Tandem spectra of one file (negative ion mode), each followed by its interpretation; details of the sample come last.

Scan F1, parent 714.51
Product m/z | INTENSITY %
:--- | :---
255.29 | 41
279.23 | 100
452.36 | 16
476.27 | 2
Tentative composition C39H73NO8P-. The call may need more than this one scan. Confidence 0.57.

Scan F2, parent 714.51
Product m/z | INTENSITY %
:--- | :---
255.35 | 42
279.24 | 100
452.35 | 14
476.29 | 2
Tentative composition C39H73NO8P-. The call may need more than this one scan.

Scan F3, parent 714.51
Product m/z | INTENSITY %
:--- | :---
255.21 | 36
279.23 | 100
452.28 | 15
Tentative composition C39H73NO8P-. The call may need more than this one scan. Confidence 0.57.

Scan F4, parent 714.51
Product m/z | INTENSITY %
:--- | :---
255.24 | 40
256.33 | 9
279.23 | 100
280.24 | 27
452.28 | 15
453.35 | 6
Tentative composition C39H73NO8P-. The call may need more than this one scan. Confidence 0.55.

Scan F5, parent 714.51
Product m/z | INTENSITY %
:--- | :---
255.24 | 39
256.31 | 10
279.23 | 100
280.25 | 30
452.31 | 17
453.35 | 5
Tentative composition C39H73NO8P-. The call may need more than this one scan. Confidence 0.55.

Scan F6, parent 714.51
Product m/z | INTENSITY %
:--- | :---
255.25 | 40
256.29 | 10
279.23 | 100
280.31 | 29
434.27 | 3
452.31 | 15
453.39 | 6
Tentative composition C39H73NO8P-. The call may need more than this one scan.

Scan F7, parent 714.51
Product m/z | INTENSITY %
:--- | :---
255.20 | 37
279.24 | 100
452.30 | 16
Tentative composition C39H73NO8P-. The call may need more than this one scan.

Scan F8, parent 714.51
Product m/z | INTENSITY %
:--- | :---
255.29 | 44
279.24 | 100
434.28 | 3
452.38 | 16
Tentative composition C39H73NO8P-. The call may need more than this one scan. Confidence 0.57.

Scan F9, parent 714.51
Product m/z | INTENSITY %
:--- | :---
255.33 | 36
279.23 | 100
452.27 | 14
Tentative composition C39H73NO8P-. The call may need more than this one scan.

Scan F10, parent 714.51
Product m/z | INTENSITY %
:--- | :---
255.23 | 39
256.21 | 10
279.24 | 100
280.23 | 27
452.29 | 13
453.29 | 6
Tentative composition C39H73NO8P-. The call may need more than this one scan.

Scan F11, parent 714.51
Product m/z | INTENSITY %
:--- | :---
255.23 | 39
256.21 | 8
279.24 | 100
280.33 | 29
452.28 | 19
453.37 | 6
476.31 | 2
Tentative composition C39H73NO8P-. The call may need more than this one scan.

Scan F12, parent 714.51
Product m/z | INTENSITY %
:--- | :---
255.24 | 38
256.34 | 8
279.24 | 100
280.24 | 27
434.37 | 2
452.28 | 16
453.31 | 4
Tentative composition C39H73NO8P-. The call may need more than this one scan. Confidence 0.59.

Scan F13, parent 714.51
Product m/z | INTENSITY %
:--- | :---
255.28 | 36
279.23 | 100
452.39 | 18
Tentative composition C39H73NO8P-. The call may need more than this one scan. Confidence 0.55.

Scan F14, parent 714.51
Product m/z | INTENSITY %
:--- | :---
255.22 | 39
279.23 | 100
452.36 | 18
Tentative composition C39H73NO8P-. The call may need more than this one scan. Confidence 0.56.

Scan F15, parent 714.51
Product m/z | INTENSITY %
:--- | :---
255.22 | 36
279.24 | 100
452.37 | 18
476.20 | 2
Tentative composition C39H73NO8P-. The call may need more than this one scan.

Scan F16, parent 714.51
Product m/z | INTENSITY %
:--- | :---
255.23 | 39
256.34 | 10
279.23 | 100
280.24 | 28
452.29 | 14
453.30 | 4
Tentative composition C39H73NO8P-. The call may need more than this one scan. Confidence 0.55.

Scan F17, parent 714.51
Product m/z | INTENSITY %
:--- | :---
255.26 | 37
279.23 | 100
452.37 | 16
Tentative composition C39H73NO8P-. The call may need more than this one scan. Confidence 0.55.

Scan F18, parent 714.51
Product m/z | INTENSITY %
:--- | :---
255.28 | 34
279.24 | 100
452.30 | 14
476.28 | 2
Tentative composition C39H73NO8P-. The call may need more than this one scan.

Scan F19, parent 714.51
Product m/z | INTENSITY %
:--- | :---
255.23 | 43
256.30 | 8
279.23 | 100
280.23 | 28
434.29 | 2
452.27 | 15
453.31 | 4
Tentative composition C39H73NO8P-. The call may need more than this one scan. Confidence 0.57.

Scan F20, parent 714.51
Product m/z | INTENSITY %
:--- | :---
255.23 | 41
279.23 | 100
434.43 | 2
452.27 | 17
Tentative composition C39H73NO8P-. The call may need more than this one scan. Confidence 0.57.

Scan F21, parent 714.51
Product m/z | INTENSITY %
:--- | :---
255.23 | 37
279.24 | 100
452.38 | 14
Tentative composition C39H73NO8P-. The call may need more than this one scan.

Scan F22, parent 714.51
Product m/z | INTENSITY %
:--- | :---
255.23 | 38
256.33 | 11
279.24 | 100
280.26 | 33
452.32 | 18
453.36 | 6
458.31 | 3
Tentative composition C39H73NO8P-. The call may need more than this one scan. Confidence 0.51.

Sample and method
MS platform: LTQ-FT
